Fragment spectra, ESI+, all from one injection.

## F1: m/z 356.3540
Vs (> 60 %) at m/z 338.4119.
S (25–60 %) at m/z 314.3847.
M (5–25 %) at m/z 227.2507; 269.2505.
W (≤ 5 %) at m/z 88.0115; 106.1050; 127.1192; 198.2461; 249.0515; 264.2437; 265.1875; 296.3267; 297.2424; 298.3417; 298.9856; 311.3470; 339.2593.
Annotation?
Ion formula C22H46NO2+; adduct and structure open. A better scan would help confirm this. Much of the strong signal is not assigned to this ion. Observed at 771 s.

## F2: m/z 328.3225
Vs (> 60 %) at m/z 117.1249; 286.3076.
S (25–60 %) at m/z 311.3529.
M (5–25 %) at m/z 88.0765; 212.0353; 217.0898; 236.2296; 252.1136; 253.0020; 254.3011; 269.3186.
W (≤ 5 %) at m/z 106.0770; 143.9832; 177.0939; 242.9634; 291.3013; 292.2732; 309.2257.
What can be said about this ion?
Ion formula C20H42NO2+; adduct and structure open. A better scan would help confirm this. Much of the strong signal is not assigned to this ion. Observed at 772 s.

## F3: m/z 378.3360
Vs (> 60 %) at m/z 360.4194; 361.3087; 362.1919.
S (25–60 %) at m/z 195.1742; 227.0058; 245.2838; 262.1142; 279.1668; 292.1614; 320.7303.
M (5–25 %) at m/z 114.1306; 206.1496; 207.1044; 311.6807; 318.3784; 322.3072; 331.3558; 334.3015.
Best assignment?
Ion formula C22H45NNaO2+; adduct and structure open. Another ion of the same compound would help confirm this. Much of the strong signal is not assigned to this ion. Observed at 774 s.

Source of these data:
Sample origin: Homo sapiens
Instrument: LTQ Orbitrap Velos
Study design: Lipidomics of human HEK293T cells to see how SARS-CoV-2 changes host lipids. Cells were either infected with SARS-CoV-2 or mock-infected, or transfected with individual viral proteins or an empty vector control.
Sample metadata: strain: HEK293T; material: cells; treatment: viral protein orf7b plasmid; time: 48 h
Project: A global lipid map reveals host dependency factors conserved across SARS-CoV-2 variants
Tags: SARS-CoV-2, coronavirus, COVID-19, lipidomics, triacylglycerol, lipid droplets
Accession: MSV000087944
